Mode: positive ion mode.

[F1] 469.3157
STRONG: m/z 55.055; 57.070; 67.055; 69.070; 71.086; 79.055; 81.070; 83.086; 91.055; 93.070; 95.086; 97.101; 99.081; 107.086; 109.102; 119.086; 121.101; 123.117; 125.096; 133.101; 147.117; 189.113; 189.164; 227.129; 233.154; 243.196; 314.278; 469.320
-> Candidate ion formulas, none certain: C26H45O7+ (score 0.85, explains 97%). Assuming C26H45O7+: assigned ions: 243.196 C14H27O3+, 233.154 C15H21O2+, 227.129 C12H19O4+, 189.164 C14H21+, 189.113 C9H17O4+, 147.117 C11H15+, 133.101 C10H13+, 125.096 C8H13O+, 123.117 C9H15+, 121.101 C9H13+, 119.086 C9H11+, 109.102 C8H13+, 107.086 C8H11+, 99.081 C6H11O+, 97.101 C7H13+, 95.086 C7H11+, 93.070 C7H9+, 91.055 C7H7+, 83.086 C6H11+, 81.070 C6H9+, 79.055 C6H7+, 71.086 C5H11+, 69.070 C5H9+, 67.055 C5H7+, 57.070 C4H9+, 55.055 C4H7+. Observed at 6.4 min.

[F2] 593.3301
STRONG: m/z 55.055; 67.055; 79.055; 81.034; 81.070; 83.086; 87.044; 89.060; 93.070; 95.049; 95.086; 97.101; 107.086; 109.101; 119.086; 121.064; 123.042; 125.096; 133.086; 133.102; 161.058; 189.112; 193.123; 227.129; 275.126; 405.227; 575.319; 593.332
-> Losses from the precursor: H2O to 575.319. By mass alone: 133.102 C10H13+, 133.086 C6H13O3+, 125.096 C8H13O+, 119.086 C9H11+, 109.101 C8H13+, 107.086 C8H11+, 97.101 C7H13+, 95.086 C7H11+, 95.049 C6H7O+, 93.070 C7H9+, 89.060 C4H9O2+, 87.044 C4H7O2+, 83.086 C6H11+, 81.070 C6H9+, 81.034 C5H5O+, 79.055 C6H7+, 67.055 C5H7+, 55.055 C4H7+. Possible markers: 133.086 (polyethylene glycol unit), 89.060 (polyethylene glycol unit). Candidate ion formulas, none certain: C30H50NaO10+ (score 0.23, explains 96%). Observed at 6.1 min.

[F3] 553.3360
STRONG: m/z 57.071 [C4H9+]; 67.055 [C5H7+]; 71.086 [C5H11+]; 79.055 [C6H7+]; 81.070 [C6H9+]; 87.044 [C4H7O2+]; 89.060 [C4H9O2+]; 93.070 [C7H9+]; 95.049 [C6H7O+]; 95.086 [C7H11+]; 97.101 [C7H13+]; 107.086 [C8H11+]; 109.101 [C8H13+]; 121.065 [C8H9O+]; 125.096 [C8H13O+]; 133.086 [C6H13O3+]; 189.112 [C9H17O4+]; 227.129; 291.196 [C18H27O3+]; 553.344
WEAK: m/z 55.055 [C4H7+]; 73.029 [C3H5O2+]; 83.086 [C6H11+]; 105.070 [C8H9+]; 123.081 [C8H11O+]; 137.096 [C9H13O+]; 227.202 [C14H27O2+]; 447.348
-> Best ion formula, uncertain: C28H50NaO9+. Observed at 6.2 min.

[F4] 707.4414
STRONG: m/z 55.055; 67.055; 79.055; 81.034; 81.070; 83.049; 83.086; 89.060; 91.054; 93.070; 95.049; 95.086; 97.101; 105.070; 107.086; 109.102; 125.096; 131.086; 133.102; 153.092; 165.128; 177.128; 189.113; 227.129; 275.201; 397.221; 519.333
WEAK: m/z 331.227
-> By mass alone: 165.128 C11H17O+, 153.092 C9H13O2+, 133.102 C10H13+, 131.086 C10H11+, 125.096 C8H13O+, 109.102 C8H13+, 107.086 C8H11+, 105.070 C8H9+, 97.101 C7H13+, 95.086 C7H11+, 95.049 C6H7O+, 93.070 C7H9+, 91.054 C7H7+, 89.060 C4H9O2+, 83.086 C6H11+, 83.049 C5H7O+, 81.070 C6H9+, 81.034 C5H5O+, 79.055 C6H7+, 67.055 C5H7+, 55.055 C4H7+. Possible markers: 89.060 (polyethylene glycol unit). Candidate ion formulas, none certain: C32H67O16+ (score 0.20, explains 100%); C43H64O6P+ (score 0.10, explains 100%). Observed at 6.2 min.

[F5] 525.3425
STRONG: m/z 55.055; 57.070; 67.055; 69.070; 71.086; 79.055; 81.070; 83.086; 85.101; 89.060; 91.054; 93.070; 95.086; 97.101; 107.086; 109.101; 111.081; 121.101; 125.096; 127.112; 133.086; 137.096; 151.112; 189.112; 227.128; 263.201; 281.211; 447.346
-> Candidate ion formulas, none certain: C29H49O8+ (score 0.82, explains 100%). Assuming C29H49O8+: peaks explained: 447.346 C28H47O4+, 281.211 C17H29O3+, 263.201 C17H27O2+, 227.128 C12H19O4+, 189.112 C9H17O4+, 151.112 C10H15O+, 137.096 C9H13O+, 127.112 C8H15O+, 125.096 C8H13O+, 121.101 C9H13+, 111.081 C7H11O+, 109.101 C8H13+, 107.086 C8H11+, 97.101 C7H13+, 95.086 C7H11+, 93.070 C7H9+, 91.054 C7H7+, 85.101 C6H13+, 83.086 C6H11+, 81.070 C6H9+, 79.055 C6H7+, 71.086 C5H11+, 69.070 C5H9+, 67.055 C5H7+, 57.070 C4H9+, 55.055 C4H7+. Observed at 6.3 min.

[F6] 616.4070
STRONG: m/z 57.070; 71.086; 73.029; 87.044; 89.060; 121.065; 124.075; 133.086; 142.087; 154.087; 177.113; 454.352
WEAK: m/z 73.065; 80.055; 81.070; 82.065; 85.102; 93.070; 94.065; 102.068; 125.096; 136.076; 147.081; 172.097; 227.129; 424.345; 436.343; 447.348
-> By mass alone: 172.097 C8H14NO3+, 154.087 C8H12NO2+, 142.087 C7H12NO2+, 136.076 C8H10NO+, 133.086 C6H13O3+, 125.096 C8H13O+, 121.065 C8H9O+, 94.065 C6H8N+, 93.070 C7H9+, 89.060 C4H9O2+, 87.044 C4H7O2+, 81.070 C6H9+, 73.065 C4H9O+, 73.029 C3H5O2+, 71.086 C5H11+, 57.070 C4H9+. Possible markers: 133.086 (polyethylene glycol unit), 89.060 (polyethylene glycol unit). Candidate ion formulas, none certain: C32H58NO10+ (score 0.27, explains 96%). Observed at 6.4 min.

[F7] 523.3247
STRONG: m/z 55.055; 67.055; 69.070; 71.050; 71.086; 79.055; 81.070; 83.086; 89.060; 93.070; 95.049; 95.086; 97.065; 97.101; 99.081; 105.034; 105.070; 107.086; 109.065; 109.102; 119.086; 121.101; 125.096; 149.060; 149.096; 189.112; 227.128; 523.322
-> By mass alone: 149.096 C10H13O+, 125.096 C8H13O+, 121.101 C9H13+, 119.086 C9H11+, 109.102 C8H13+, 109.065 C7H9O+, 107.086 C8H11+, 105.070 C8H9+, 99.081 C6H11O+, 97.101 C7H13+, 97.065 C6H9O+, 95.086 C7H11+, 95.049 C6H7O+, 93.070 C7H9+, 89.060 C4H9O2+, 83.086 C6H11+, 81.070 C6H9+, 79.055 C6H7+, 71.086 C5H11+, 71.050 C4H7O+, 69.070 C5H9+, 67.055 C5H7+, 55.055 C4H7+. Possible markers: 89.060 (polyethylene glycol unit). Candidate ion formulas, none certain: C29H47O8+ (score 0.25, explains 100%). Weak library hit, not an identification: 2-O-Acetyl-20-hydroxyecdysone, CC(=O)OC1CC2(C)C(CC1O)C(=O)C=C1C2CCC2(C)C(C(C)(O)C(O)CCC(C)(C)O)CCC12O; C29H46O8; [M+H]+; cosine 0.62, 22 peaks. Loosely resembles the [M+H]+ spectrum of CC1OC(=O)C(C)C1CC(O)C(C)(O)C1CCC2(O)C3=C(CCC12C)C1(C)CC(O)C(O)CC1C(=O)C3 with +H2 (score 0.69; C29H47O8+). Observed at 5.8 min.

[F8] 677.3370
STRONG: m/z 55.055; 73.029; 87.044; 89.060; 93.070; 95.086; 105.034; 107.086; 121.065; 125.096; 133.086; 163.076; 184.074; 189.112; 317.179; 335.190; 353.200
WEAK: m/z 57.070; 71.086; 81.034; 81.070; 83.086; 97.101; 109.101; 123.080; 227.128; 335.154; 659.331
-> By mass alone: 133.086 C6H13O3+, 125.096 C8H13O+, 121.065 C8H9O+, 109.101 C8H13+, 107.086 C8H11+, 97.101 C7H13+, 95.086 C7H11+, 93.070 C7H9+, 89.060 C4H9O2+, 87.044 C4H7O2+, 83.086 C6H11+, 81.070 C6H9+, 81.034 C5H5O+, 73.029 C3H5O2+, 71.086 C5H11+, 57.070 C4H9+, 55.055 C4H7+. Possible markers: 133.086 (polyethylene glycol unit), 89.060 (polyethylene glycol unit). Candidate ion formulas, none certain: C36H53O10S+ (score 0.11, explains 100%). Observed at 6.4 min.

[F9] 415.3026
STRONG: m/z 97.101 [C7H13+]; 125.096 [C8H13O+]; 415.304 [C21H44NaO6+ precursor]
WEAK: m/z 55.055 [C4H7+]; 57.070 [C4H9+]; 67.055 [C5H7+]; 69.070 [C5H9+]; 79.054 [C6H7+]; 81.070 [C6H9+]; 83.086 [C6H11+]; 89.060; 93.070 [C7H9+]; 95.085 [C7H11+]; 105.034 [C7H5O+]; 107.086 [C8H11+]; 109.101 [C8H13+]; 121.101 [C9H13+]; 133.086; 133.101 [C10H13+]; 135.117 [C10H15+]; 145.101 [C11H13+]; 149.060; 153.092 [C9H13O2+]; 163.076; 177.091; 189.113 [C9H17O4+]; 227.128; 397.313
-> [M+Na]+ of C21H44O6; a weak lead is 2-[2-[2-[2-(2-undecoxyethoxy)ethoxy]ethoxy]ethoxy]ethanol, CCCCCCCCCCCOCCOCCOCCOCCOCCO or something close to it. This ion alone may not settle the call. Observed at 6.3 min.

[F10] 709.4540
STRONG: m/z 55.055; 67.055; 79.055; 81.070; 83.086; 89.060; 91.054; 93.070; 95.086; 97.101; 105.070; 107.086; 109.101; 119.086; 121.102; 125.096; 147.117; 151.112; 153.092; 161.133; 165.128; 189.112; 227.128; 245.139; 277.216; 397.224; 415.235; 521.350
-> By mass alone: 165.128 C11H17O+, 161.133 C12H17+, 153.092 C9H13O2+, 151.112 C10H15O+, 147.117 C11H15+, 125.096 C8H13O+, 121.102 C9H13+, 119.086 C9H11+, 109.101 C8H13+, 107.086 C8H11+, 105.070 C8H9+, 97.101 C7H13+, 95.086 C7H11+, 93.070 C7H9+, 91.054 C7H7+, 89.060 C4H9O2+, 83.086 C6H11+, 81.070 C6H9+, 79.055 C6H7+, 67.055 C5H7+, 55.055 C4H7+. Possible markers: 91.054 (benzyl or tropylium), 89.060 (polyethylene glycol unit). Candidate ion formulas, none certain: C39H65O11+ (score 0.26, explains 100%). Observed at 6.0 min.

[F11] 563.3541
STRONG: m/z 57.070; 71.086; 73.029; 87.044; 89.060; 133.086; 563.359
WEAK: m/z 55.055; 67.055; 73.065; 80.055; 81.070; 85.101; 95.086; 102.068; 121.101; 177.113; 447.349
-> By mass alone: 133.086 C6H13O3+, 89.060 C4H9O2+, 87.044 C4H7O2+, 85.101 C6H13+, 81.070 C6H9+, 73.029 C3H5O2+, 71.086 C5H11+, 57.070 C4H9+. Possible markers: 133.086 (polyethylene glycol unit), 89.060 (polyethylene glycol unit). Candidate ion formulas, none certain: C27H51N2O10+ (score 0.25, explains 90%). Observed at 7.1 min.

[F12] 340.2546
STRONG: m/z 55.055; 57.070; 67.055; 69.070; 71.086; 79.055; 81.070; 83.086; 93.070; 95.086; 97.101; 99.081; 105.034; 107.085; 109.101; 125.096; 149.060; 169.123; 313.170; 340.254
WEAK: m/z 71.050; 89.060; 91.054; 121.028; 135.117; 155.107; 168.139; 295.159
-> By mass alone: 135.117 C10H15+, 125.096 C8H13O+, 109.101 C8H13+, 107.085 C8H11+, 99.081 C6H11O+, 97.101 C7H13+, 95.086 C7H11+, 93.070 C7H9+, 91.054 C7H7+, 89.060 C4H9O2+, 83.086 C6H11+, 81.070 C6H9+, 79.055 C6H7+, 71.086 C5H11+, 71.050 C4H7O+, 69.070 C5H9+, 67.055 C5H7+, 57.070 C4H9+, 55.055 C4H7+. Possible markers: 91.054 (benzyl or tropylium), 89.060 (polyethylene glycol unit). Observed at 6.0 min.

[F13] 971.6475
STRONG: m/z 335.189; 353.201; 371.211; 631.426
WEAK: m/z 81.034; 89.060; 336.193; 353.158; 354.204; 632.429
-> Ion formula C47H96NaO18+; adduct and structure open. This ion alone may not settle the call. Much of the strong signal is not assigned to this ion. Observed at 6.9 min.

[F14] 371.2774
STRONG: m/z 105.034 [C7H5O+]; 106.037; 163.076 [C10H11O2+]; 371.278 [C21H39O5+ precursor]
WEAK: m/z 95.049 [C6H7O+]; 164.079
-> Best ion formula, uncertain: C21H39O5+. This ion alone may not settle the call. Observed at 6.3 min.

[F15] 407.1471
STRONG: m/z 57.070 [C4H9+]; 59.050 [C3H7O+]; 69.070 [C5H9+]; 71.086 [C5H11+]; 81.070 [C6H9+]; 93.070 [C7H9+]; 95.086 [C7H11+]; 99.081 [C6H11O+]; 107.086 [C8H11+]; 109.101 [C8H13+]; 121.102 [C9H13+]; 149.060 [C9H9O2+]; 191.106; 203.112; 349.200; 407.147 [C22H24NaO6+ precursor]
WEAK: m/z 67.055 [C5H7+]; 80.024; 97.102 [C7H13+]; 105.034 [C7H5O+]; 133.102 [C10H13+]; 151.112 [C10H15O+]; 153.091 [C9H13O2+]; 163.112 [C11H15O+]; 173.133 [C13H17+]; 291.158; 291.193; 389.270
-> Best ion formula, uncertain: C22H24NaO6+. Observed at 6.1 min.

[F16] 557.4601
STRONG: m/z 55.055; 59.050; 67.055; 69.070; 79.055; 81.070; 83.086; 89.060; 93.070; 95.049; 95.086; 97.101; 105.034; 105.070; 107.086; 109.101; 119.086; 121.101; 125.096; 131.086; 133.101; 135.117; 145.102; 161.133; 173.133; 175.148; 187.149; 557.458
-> By mass alone: 173.133 C13H17+, 161.133 C12H17+, 145.102 C11H13+, 135.117 C10H15+, 133.101 C10H13+, 131.086 C10H11+, 125.096 C8H13O+, 121.101 C9H13+, 119.086 C9H11+, 109.101 C8H13+, 107.086 C8H11+, 105.070 C8H9+, 97.101 C7H13+, 95.086 C7H11+, 95.049 C6H7O+, 93.070 C7H9+, 89.060 C4H9O2+, 83.086 C6H11+, 81.070 C6H9+, 79.055 C6H7+, 69.070 C5H9+, 67.055 C5H7+, 59.050 C3H7O+, 55.055 C4H7+. Possible markers: 89.060 (polyethylene glycol unit). Observed at 6.4 min.

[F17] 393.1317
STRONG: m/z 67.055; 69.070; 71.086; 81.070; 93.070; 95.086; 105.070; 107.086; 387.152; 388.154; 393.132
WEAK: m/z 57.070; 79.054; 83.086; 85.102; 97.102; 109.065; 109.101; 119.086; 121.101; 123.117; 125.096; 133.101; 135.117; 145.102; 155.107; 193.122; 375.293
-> By mass alone: 155.107 C9H15O2+, 145.102 C11H13+, 135.117 C10H15+, 133.101 C10H13+, 125.096 C8H13O+, 123.117 C9H15+, 121.101 C9H13+, 119.086 C9H11+, 109.101 C8H13+, 109.065 C7H9O+, 107.086 C8H11+, 105.070 C8H9+, 97.102 C7H13+, 95.086 C7H11+, 93.070 C7H9+, 85.102 C6H13+, 83.086 C6H11+, 81.070 C6H9+, 79.054 C6H7+, 71.086 C5H11+, 69.070 C5H9+, 67.055 C5H7+, 57.070 C4H9+. Observed at 6.2 min.

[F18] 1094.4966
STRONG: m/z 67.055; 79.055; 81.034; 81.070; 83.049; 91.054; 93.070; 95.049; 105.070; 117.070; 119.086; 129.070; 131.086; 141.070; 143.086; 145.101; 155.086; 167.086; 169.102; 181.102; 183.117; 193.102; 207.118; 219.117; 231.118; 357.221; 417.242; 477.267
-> By mass alone: 169.102 C13H13+, 155.086 C12H11+, 145.101 C11H13+, 143.086 C11H11+, 141.070 C11H9+, 131.086 C10H11+, 129.070 C10H9+, 119.086 C9H11+, 117.070 C9H9+, 105.070 C8H9+, 95.049 C6H7O+, 93.070 C7H9+, 91.054 C7H7+, 83.049 C5H7O+, 81.070 C6H9+, 81.034 C5H5O+, 79.055 C6H7+, 67.055 C5H7+. Possible markers: 91.054 (benzyl or tropylium). Observed at 5.9 min.

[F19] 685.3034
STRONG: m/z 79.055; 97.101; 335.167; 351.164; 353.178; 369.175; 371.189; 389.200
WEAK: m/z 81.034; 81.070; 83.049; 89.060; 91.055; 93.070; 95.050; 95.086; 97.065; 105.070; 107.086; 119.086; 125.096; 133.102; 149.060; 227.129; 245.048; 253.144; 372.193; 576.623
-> By mass alone: 125.096 C8H13O+, 107.086 C8H11+, 105.070 C8H9+, 97.101 C7H13+, 93.070 C7H9+, 89.060 C4H9O2+, 83.049 C5H7O+, 81.070 C6H9+, 79.055 C6H7+. Observed at 5.9 min.

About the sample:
Source: Homo sapiens
Mass spectrometer: Q Exactive
This injection: method: C18 RP-UHPLC Q Exactive positive; extract: 90% methanol; swab type: S2; material: feces
Dataset: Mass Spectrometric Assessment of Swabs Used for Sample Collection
